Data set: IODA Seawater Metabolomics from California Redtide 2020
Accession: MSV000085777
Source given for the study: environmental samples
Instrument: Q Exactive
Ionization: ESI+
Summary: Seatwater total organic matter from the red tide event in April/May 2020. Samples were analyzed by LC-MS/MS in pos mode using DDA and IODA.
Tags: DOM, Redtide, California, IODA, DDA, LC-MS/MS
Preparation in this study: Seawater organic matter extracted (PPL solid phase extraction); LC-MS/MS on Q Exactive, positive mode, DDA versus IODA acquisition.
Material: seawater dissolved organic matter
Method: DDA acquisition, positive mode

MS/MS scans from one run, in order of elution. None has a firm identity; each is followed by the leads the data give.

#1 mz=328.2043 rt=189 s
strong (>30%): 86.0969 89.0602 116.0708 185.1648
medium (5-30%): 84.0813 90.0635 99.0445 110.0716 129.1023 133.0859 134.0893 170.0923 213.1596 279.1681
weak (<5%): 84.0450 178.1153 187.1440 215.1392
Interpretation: Low-mass fragments fit 170.0923 C7H12N3O2+, 129.1023 C6H13N2O+, 116.0708 C5H10NO2+, 110.0716 C5H8N3+, 99.0445 C5H7O2+, 89.0602 C4H9O2+, 86.0969 C5H12N+, 84.0813 C5H10N+. No formula scored well. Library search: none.

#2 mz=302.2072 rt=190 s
strong (>30%): 86.0970 [C5H12N+] 157.1335 [C8H17N2O+ (loss of C6H11NO3)]
medium (5-30%): 84.0813 [C5H10N+] 129.1023 [C6H13N2O+ (loss of C8H15NO3)] 143.1178 [C7H15N2O+ (loss of C7H13NO3)] 185.1286 [C9H17N2O2+ (loss of C5H11NO2)] 185.1647 [C10H21N2O+ (loss of C4H7NO3)] 189.1231 [C8H17N2O3+ (loss of C6H11NO)] 213.1596 [C11H21N2O2+ (loss of C3H7NO2)]
weak (<5%): 84.0450 [C4H6NO+] 112.0759 118.0865 173.1283
Interpretation: Tentatively Ala-Ile-Val, CCC(C)C(NC(=O)C(C)N)C(=O)NC(C(=O)O)C(C)C or a related isomer (C14H27N3O4, [M+H]+).
Ranked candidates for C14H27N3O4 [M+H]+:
Ala-Ile-Val, CCC(C)C(NC(=O)C(C)N)C(=O)NC(C(=O)O)C(C)C, p=0.54
Ala-Leu-Val, CC(C)CC(NC(=O)C(C)N)C(=O)NC(C(=O)O)C(C)C, p=0.06
not listed, p=0.40

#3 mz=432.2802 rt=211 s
strong (>30%): 89.0602 [C4H9O2+ (piece *CCOCCO)] 133.0860
medium (5-30%): 86.0970 87.0446 [C4H7O2+] 177.1121 [C8H17O4+ (piece *CCOCCOCCOCCO)] 415.2537 [C18H39O10+ (loss of NH3)]
weak (<5%): 129.1024
Interpretation: [M+NH4]+ of C18H38O10, probably Nonaethylene glycol, OCCOCCOCCOCCOCCOCCOCCOCCOCCO. Likely class: Organooxygen compounds.
Ranked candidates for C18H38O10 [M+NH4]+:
Nonaethylene glycol, OCCOCCOCCOCCOCCOCCOCCOCCOCCO, p=0.87
not listed, p=0.13

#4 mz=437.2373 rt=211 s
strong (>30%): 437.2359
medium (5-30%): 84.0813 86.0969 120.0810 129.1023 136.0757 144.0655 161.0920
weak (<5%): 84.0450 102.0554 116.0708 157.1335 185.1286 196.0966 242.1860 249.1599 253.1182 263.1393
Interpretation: Low-mass fragments fit 161.0920 C6H13N2O3+, 157.1335 C8H17N2O+, 144.0655 C6H10NO3+, 136.0757 C8H10NO+, 129.1023 C6H13N2O+, 120.0810 C8H10N+, 116.0708 C5H10NO2+, 102.0554 C4H8NO2+, 86.0969 C5H12N+. No formula scored well. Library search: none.

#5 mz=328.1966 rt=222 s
strong (>30%): 117.0548 [C5H9O3+]
medium (5-30%): 89.0602 [C4H9O2+] 130.0863 133.0860 161.0807 [C7H13O4+ (loss of C6H17NO4)] 177.1121 [C8H17O4+ (loss of C5H13NO4)] 311.1700 [C13H27O8+ (loss of NH3)]
weak (<5%): 171.1491
Interpretation: Tentatively COC(=O)COCCOCCOCCOCCOCCO or a related isomer (C13H26O8, [M+NH4]+). Likely class: Carboxylic acids and derivatives.
Ranked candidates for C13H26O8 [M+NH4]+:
COC(=O)COCCOCCOCCOCCOCCO, p=0.37
not listed, p=0.63

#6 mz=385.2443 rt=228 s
strong (>30%): 84.0449 [C4H6NO+] 86.0970 [C5H12N+] 144.0655 [C6H10NO3+] 161.0920 [C6H13N2O3+] 197.1284 [C10H17N2O2+ (loss of C8H16N2O3)] 201.1234 [C9H17N2O3+ (loss of C9H16N2O2)]
medium (5-30%): 84.0813 [C5H10N+] 101.0714 [C4H9N2O+] 116.0709 [C5H10NO2+] 127.0867 [C6H11N2O+] 129.1024 [C6H13N2O+] 130.0864 [C6H12NO2+] 155.0814 [C7H11N2O2+] 157.1335 [C8H17N2O+] 185.1284 [C9H17N2O2+] 225.1234 [C11H17N2O3+ (loss of C7H16N2O2)] 229.1546 [C11H21N2O3+ (loss of C7H12N2O2)] 272.1604 [C12H22N3O4+ (loss of C6H11NO)]
Interpretation: Ion C18H33N4O5+, likely [M+H]+ of C18H32N4O5; structure open. Likely class: Polypeptides. A better scan would help confirm this.
Ranked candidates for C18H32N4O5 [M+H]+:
CCC(C)C(NC(=O)C1CCCN1C(=O)CNC(=O)C(N)C(C)C)C(=O)O (in silico), p=0.10
CC(C)CC(NC(=O)C1CCCN1C(=O)CNC(=O)C(N)C(C)C)C(=O)O (in silico), p=0.05
not listed, p=0.85

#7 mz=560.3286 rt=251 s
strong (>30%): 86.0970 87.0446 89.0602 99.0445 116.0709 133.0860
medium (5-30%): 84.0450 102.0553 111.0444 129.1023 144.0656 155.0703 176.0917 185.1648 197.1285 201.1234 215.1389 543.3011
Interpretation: Ranked ion formulas (unconfirmed): C25H46N5O9+ (91% of fragment height). Top candidate: [M+H]+ of C25H45N5O9. Assuming C25H46N5O9+: main product ions: 215.1389 C10H19N2O3+, 201.1234 C9H17N2O3+, 197.1285 C10H17N2O2+, 185.1648 C10H21N2O+, 176.0917 C7H14NO4+, 155.0703 C8H11O3+, 144.0656 C6H10NO3+, 129.1023 C6H13N2O+, 116.0709 C5H10NO2+, 111.0444 C6H7O2+, 102.0553 C4H8NO2+, 99.0445 C5H7O2+, 89.0602 C4H9O2+, 87.0446 C4H7O2+, 86.0970 C5H12N+, 84.0450 C4H6NO+. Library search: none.

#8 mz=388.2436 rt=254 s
strong (>30%): 86.0970 [C5H12N+] 87.0445 [C4H7O2+] 131.0703 [C6H11O3+] 176.0916 [C7H14NO4+]
medium (5-30%): 84.0449 [C4H6NO+] 89.0601 [C4H9O2+] 113.0599 [C6H9O2+] 116.0708 [C5H10NO2+] 144.0655 [C6H10NO3+] 175.0965 [C8H15O4+] 185.1647 [C10H21N2O+] 219.1225 [C10H19O5+ (loss of C8H15N3O)] 307.1750
weak (<5%): 95.0495 133.0859 158.0811 [C7H12NO3+] 213.1595 [C11H21N2O2+ (loss of C7H13NO4)] 275.1598 [C12H23N2O5+ (loss of C6H11NO)]
Interpretation: Ion C18H34N3O6+, likely [M+H]+ of C18H33N3O6; structure open. Likely class: Polypeptides.

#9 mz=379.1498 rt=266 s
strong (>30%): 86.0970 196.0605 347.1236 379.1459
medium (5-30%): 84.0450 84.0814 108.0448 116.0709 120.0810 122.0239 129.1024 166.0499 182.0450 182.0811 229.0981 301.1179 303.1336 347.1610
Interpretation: Precursor loses CH4O to 347.1236. Low-mass fragments fit 129.1024 C6H13N2O+, 120.0810 C8H10N+, 116.0709 C5H10NO2+, 108.0448 C6H6NO+. No formula scored well. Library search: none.

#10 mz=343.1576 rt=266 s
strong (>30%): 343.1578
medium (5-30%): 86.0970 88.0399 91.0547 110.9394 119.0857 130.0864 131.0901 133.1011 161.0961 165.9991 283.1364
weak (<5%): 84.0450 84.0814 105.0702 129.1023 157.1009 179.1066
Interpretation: Precursor loses C2H4O2 to 283.1364. Low-mass fragments fit 157.1009 C12H13+, 130.0864 C6H12NO2+, 129.1023 C6H13N2O+, 119.0857 C9H11+, 105.0702 C8H9+, 91.0547 C7H7+, 88.0399 C3H6NO2+. No formula scored well. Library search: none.

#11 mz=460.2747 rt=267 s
strong (>30%): 89.0602 [C4H9O2+ (piece *CCOCCO)] 117.0549 [C5H9O3+]
medium (5-30%): 86.0970 133.0860 161.0808 [C7H13O4+] 177.1121 [C8H17O4+ (piece *CCOCCOCCOCCO)]
weak (<5%): 87.0446 [C4H7O2+] 443.2481 [C19H39O11+ (loss of NH3)]
Interpretation: [M+NH4]+ of C19H38O11, probably COC(=O)COCCOCCOCCOCCOCCOCCOCCOCCO. Likely class: Carboxylic acids and derivatives.
Ranked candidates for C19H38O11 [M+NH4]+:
COC(=O)COCCOCCOCCOCCOCCOCCOCCOCCO, p=0.73
O=C(O)CCOCCOCCOCCOCCOCCOCCOCCOCCO, p=0.05
not listed, p=0.22

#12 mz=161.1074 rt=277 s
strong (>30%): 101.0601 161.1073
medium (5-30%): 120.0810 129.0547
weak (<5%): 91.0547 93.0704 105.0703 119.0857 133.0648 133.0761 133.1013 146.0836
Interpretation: Best ion formula, uncertain: C10H13N2+.

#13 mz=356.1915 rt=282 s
strong (>30%): 117.0549 [C5H9O3+]
medium (5-30%): 86.0970 101.0601 [C5H9O2+] 130.0864 161.0809 [C7H13O4+ (loss of C7H17NO5)] 199.1804
weak (<5%): 89.0602 133.0860 321.1337
Interpretation: Best ion formula, uncertain: C14H30NO9+.

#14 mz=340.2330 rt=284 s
strong (>30%): 87.0446 [C4H7O2+] 89.0602 [C4H9O2+] 129.0912 [C7H13O2+] 133.0860
medium (5-30%): 84.0449 84.0813 85.0654 [C5H9O+] 86.0970 120.0810 173.1173 [C9H17O3+ (loss of C6H17NO4)] 177.1123 [C8H17O4+ (loss of C7H17NO3)] 305.1381 323.1485 323.2065 [C15H31O7+ (loss of NH3)]
weak (<5%): 101.0601 116.0708 259.1324 279.1805
Interpretation: Tentatively C=CCOCCOCCOCCOCCOCCOCCO or a related isomer (C15H30O7, [M+NH4]+).
Ranked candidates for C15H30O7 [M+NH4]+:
C=CCOCCOCCOCCOCCOCCOCCO, p=0.43
C=C(C)OCCOCCOCCOCCOCCOCCO, p=0.04
not listed, p=0.53

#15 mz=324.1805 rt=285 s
strong (>30%): 214.1225 [C14H16NO+ (loss of C3H10O4)] 274.1438 [C16H20NO3+ (loss of CH6O2)] 292.1546 [C16H22NO4+ (loss of CH4O)] 324.1816 [precursor]
medium (5-30%): 84.0450 [C4H6NO+] 86.0969 [C5H12N+] 91.0547 [C7H7+] 98.0604 [C5H8NO+] 120.0809 [C8H10N+] 121.0844 170.0961 [C12H12N+ (loss of C5H14O5)] 181.1054 196.1120 [C14H14N+ (loss of C3H12O5)] 232.1153 232.1340 [C14H18NO2+ (loss of C3H8O3)] 246.1317 256.1332 [C16H18NO2+ (loss of CH8O3)] 306.1519
Interpretation: Best ion formula, uncertain: C17H26NO5+.
